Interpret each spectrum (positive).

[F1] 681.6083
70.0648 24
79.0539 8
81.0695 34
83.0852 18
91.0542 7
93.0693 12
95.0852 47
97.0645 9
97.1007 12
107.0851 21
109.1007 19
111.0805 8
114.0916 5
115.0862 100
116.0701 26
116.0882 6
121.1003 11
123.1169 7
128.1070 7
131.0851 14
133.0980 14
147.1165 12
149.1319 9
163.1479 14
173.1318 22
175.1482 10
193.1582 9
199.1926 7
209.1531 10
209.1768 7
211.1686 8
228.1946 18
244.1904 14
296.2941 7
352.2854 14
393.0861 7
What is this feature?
Best ion formula, uncertain: C41H81N2O5+. Confidence 0.64. Observed at 15.9 min.
Possible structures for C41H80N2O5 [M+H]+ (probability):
  5-amino-2-(9-undecanoyloxypentacosanoylamino)pentanoic acid, CCCCCCCCCCCCCCCCC(CCCCCCCC(=O)NC(CCCN)C(=O)O)OC(=O)CCCCCCCCCC (5%)
  5-amino-2-(9-decanoyloxyhexacosanoylamino)pentanoic acid, CCCCCCCCCCCCCCCCCC(CCCCCCCC(=O)NC(CCCN)C(=O)O)OC(=O)CCCCCCCCC (4%)
  5-amino-2-(8-icosanoyloxyhexadecanoylamino)pentanoic acid, CCCCCCCCCCCCCCCCCCCC(=O)OC(CCCCCCCC)CCCCCCC(=O)NC(CCCN)C(=O)O (4%)
  5-amino-2-(9-dodecanoyloxytetracosanoylamino)pentanoic acid, CCCCCCCCCCCCCCCC(CCCCCCCC(=O)NC(CCCN)C(=O)O)OC(=O)CCCCCCCCCCC (4%)
  5-amino-2-(8-docosanoyloxytetradecanoylamino)pentanoic acid, CCCCCCCCCCCCCCCCCCCCCC(=O)OC(CCCCCC)CCCCCCC(=O)NC(CCCN)C(=O)O (4%)
  none of these (79%)
Peak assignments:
  352.2854 = C24H36N2+•
  296.2941 = C19H38NO+
  244.1904 = C13H26NO3+
  228.1946 = C13H26NO2+
  211.1686 = C13H23O2+
  209.1531 = C13H21O2+
  193.1582 = C13H21O+
  175.1482 = C13H19+
  173.1318 = C13H17+
  163.1479 = C12H19+
  149.1319 = C11H17+
  147.1165 = C11H15+
  131.0851 = C10H11+
  128.1070 = C7H14NO+
  123.1169 = C9H15+
  121.1003 = C9H13+
  116.0701 = C5H10NO2+
  115.0862 = C5H11N2O+
  114.0916 = C6H12NO+
  111.0805 = C7H11O+
  109.1007 = C8H13+
  107.0851 = C8H11+
  97.1007 = C7H13+
  97.0645 = C6H9O+
  95.0852 = C7H11+
  93.0693 = C7H9+
  91.0542 = C7H7+
  83.0852 = C6H11+
  81.0695 = C6H9+
  79.0539 = C6H7+
  70.0648 = C4H8N+

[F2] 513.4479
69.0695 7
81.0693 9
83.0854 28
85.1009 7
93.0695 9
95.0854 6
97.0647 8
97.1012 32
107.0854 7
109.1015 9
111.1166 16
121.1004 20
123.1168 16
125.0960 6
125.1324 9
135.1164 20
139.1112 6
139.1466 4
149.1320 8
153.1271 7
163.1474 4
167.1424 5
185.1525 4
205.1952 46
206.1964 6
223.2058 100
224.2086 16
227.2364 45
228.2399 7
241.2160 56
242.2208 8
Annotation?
Tentative formulas, best first: C31H61O5+ (score 0.63, explains 89%). If right, neutral C31H60O5, [M+H]+. Assuming C31H61O5+: peaks explained: 241.2160 C15H29O2+, 227.2364 C15H31O+, 223.2058 C15H27O+, 205.1952 C15H25+, 167.1424 C11H19O+, 153.1271 C10H17O+, 149.1320 C11H17+, 139.1112 C9H15O+, 135.1164 C10H15+, 125.1324 C9H17+, 125.0960 C8H13O+, 123.1168 C9H15+, 121.1004 C9H13+, 111.1166 C8H15+, 109.1015 C8H13+, 107.0854 C8H11+, 97.1012 C7H13+, 97.0647 C6H9O+, 95.0854 C7H11+, 93.0695 C7H9+, 85.1009 C6H13+, 83.0854 C6H11+, 81.0693 C6H9+, 69.0695 C5H9+. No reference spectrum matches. Observed at 14.0 min.

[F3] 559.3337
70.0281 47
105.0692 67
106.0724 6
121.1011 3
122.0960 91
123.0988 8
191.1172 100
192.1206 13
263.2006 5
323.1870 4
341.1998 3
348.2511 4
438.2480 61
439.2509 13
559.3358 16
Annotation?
Fragments with one fitting formula: 122.0960 C8H12N+, 105.0692 C8H9+, 70.0281 C3H4NO+. No confident formula. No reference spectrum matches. Observed at 12.3 min.

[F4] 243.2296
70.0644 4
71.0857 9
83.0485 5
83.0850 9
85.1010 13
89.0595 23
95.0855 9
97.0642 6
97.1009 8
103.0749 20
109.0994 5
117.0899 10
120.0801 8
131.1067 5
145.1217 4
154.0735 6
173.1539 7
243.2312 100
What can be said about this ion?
Fragments with one fitting formula: 145.1217 C8H17O2+, 103.0749 C5H11O2+, 83.0850 C6H11+. No confident formula. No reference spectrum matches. Observed at 15.0 min.

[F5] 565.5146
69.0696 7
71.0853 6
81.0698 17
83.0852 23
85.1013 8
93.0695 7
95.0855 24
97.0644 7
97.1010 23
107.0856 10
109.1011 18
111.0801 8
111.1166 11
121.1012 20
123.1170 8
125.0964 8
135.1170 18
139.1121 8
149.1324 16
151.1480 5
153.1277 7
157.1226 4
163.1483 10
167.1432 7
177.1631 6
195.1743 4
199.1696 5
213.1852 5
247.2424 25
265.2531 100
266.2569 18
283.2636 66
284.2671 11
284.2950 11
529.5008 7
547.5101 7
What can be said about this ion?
Composition C36H69O4+; not identified further. Class: Fatty Acyls. Confidence 1.00. Observed at 16.1 min.
Peak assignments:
  247.2424 = C18H31+
  213.1852 = C13H25O2+
  199.1696 = C12H23O2+
  195.1743 = C13H23O+
  177.1631 = C13H21+
  167.1432 = C11H19O+
  163.1483 = C12H19+
  157.1226 = C9H17O2+
  153.1277 = C10H17O+
  151.1480 = C11H19+
  149.1324 = C11H17+
  139.1121 = C9H15O+
  135.1170 = C10H15+
  125.0964 = C8H13O+
  123.1170 = C9H15+
  121.1012 = C9H13+
  111.1166 = C8H15+
  111.0801 = C7H11O+
  109.1011 = C8H13+
  107.0856 = C8H11+
  97.1010 = C7H13+
  97.0644 = C6H9O+
  95.0855 = C7H11+
  93.0695 = C7H9+
  85.1013 = C6H13+
  83.0852 = C6H11+
  81.0698 = C6H9+
  71.0853 = C5H11+
  69.0696 = C5H9+

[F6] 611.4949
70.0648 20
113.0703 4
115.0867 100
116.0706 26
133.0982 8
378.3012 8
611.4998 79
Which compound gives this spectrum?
C35H67N2O6+; most likely C35H66N2O6 as [M+H]+. No structure assigned. Confidence 0.88. Observed at 16.1 min.
Peak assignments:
  611.4998 = C35H67N2O6+ precursor
  116.0706 = C5H10NO2+
  115.0867 = C5H11N2O+
  113.0703 = C5H9N2O+
  70.0648 = C4H8N+

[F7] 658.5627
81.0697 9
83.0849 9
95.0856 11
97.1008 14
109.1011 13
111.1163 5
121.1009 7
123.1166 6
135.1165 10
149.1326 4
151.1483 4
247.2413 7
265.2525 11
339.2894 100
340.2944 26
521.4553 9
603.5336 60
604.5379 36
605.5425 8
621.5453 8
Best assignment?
Best ion formula, uncertain: C39H77O7+. Observed at 18.9 min.

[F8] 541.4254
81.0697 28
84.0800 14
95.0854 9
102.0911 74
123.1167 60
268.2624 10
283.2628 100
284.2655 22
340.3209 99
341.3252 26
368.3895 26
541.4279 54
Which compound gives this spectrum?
C31H58NO6+; most likely C31H57NO6 as [M+H]+. No structure assigned. The selected precursor is its M+1 isotope peak. Confidence 0.76. Observed at 14.1 min.

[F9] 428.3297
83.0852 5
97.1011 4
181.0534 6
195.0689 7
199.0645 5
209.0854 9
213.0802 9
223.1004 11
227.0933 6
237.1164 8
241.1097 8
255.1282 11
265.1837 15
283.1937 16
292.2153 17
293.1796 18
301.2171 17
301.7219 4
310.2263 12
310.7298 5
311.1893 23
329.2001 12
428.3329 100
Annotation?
Fragments with one fitting formula: 97.1011 C7H13+, 83.0852 C6H11+. No confident formula. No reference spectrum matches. Observed at 13.9 min.

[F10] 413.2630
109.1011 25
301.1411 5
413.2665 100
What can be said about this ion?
Composition C24H38NaO4+; not identified further. A better scan would help confirm this. Confidence 0.94. Observed at 17.8 min.
Possible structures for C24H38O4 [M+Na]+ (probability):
  Dioctyl Phthalate, CCCCCCCCOC(=O)c1ccccc1C(=O)OCCCCCCCC (28%)
  Diisooctyl phthalate, CC(C)CCCCCOC(=O)c1ccccc1C(=O)OCCCCCC(C)C (5%)
  none of these (67%)
Peak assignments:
  413.2665 = C24H38NaO4+ precursor
  301.1411 = C16H22NaO4+
  109.1011 = C8H13+

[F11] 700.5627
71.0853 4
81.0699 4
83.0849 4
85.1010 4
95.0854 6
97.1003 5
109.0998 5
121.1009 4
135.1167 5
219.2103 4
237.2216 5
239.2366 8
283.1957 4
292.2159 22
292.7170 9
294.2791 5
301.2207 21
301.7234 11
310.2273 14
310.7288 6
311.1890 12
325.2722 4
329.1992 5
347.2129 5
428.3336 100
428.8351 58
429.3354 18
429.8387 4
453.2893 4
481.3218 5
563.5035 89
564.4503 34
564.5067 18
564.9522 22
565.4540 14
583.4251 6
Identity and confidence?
Fragments with one fitting formula: 135.1167 C10H15+, 95.0854 C7H11+. No confident formula. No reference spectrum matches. Observed at 14.0 min.

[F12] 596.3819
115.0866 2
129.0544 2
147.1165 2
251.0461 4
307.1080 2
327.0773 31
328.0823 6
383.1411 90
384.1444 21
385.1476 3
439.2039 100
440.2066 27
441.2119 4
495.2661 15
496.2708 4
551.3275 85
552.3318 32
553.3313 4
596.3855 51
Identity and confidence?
Mass differences fit C2H7N to 551.3275. Tentative formulas, best first: C29H55N3NaO8+ (score 0.10, explains 67%). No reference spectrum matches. Observed at 19.3 min.

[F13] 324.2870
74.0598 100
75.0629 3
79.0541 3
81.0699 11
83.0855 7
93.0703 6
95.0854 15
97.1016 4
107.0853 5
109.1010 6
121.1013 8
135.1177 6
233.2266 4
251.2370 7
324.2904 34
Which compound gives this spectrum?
Tentatively the lipid NAE 18:2 (C20H37NO2, [M+H]+). Confidence 0.58. Observed at 14.5 min.
Peak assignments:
  324.2904 = C20H38NO2+ precursor
  251.2370 = C17H31O+
  121.1013 = C9H13+
  109.1010 = C8H13+
  107.0853 = C8H11+
  97.1016 = C7H13+
  95.0854 = C7H11+
  93.0703 = C7H9+
  83.0855 = C6H11+
  81.0699 = C6H9+
  74.0598 = C3H8NO+

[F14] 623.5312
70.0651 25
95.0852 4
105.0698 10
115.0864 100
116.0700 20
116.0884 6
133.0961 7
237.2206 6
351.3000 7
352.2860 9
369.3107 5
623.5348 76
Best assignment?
C37H71N2O5+; most likely C37H70N2O5 as [M+H]+. No structure assigned. Class: Carboxylic acids and derivatives. Confidence 0.84. Observed at 18.9 min.
Possible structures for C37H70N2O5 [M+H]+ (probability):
  CCCCCCC=CCCCCCCCC(=O)OC(CCCCCCCC)CCCCCCC(=O)NC(CCCN)C(=O)O (18%)
  CCCCCCC=CCCCCCCCC(=O)OC(CCCCCCCCCCCCC)CC(=O)NC(CCCN)C(=O)O (in silico) (6%)
  none of these (76%)
Peak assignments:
  623.5348 = C37H71N2O5+ precursor
  369.3107 = C21H41N2O3+
  351.3000 = C21H39N2O2+
  237.2206 = C16H29O+
  133.0961 = C5H13N2O2+
  116.0700 = C5H10NO2+
  115.0864 = C5H11N2O+
  105.0698 = C8H9+
  70.0651 = C4H8N+

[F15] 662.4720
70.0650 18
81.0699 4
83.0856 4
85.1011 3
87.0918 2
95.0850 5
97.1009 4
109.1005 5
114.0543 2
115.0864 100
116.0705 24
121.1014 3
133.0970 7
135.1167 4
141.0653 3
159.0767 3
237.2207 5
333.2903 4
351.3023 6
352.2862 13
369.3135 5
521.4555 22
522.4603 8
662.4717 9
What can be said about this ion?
Best ion formula, uncertain: C37H69KNO6+. Another ion of the same compound would help confirm this. Some main peaks are unassigned, so the spectrum may be mixed. Observed at 18.8 min.

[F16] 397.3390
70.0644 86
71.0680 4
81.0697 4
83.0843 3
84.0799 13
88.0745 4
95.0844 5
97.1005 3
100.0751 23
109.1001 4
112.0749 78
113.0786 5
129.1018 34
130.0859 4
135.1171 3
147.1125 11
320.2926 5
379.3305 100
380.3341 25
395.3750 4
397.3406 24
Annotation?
C23H45N2O3+; most likely C23H44N2O3 as [M+H]+. No structure assigned. Confidence 0.86. Observed at 12.6 min.
Peak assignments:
  397.3406 = C23H45N2O3+ precursor
  379.3305 = C23H43N2O2+
  147.1125 = C6H15N2O2+
  130.0859 = C6H12NO2+
  129.1018 = C6H13N2O+
  112.0749 = C6H10NO+
  100.0751 = C5H10NO+
  95.0844 = C7H11+
  84.0799 = C5H10N+
  70.0644 = C4H8N+

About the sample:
Organism: Burkholderia
Mass spectrometer: impact
Run details: time: 48 h; strain: Burkholderia cenocepacia J2315 hmgA variant; medium: LB; extract: ethyl acetate; genotype: hmgA variant
Dataset: Burkholderia trimethoprim LB
MassIVE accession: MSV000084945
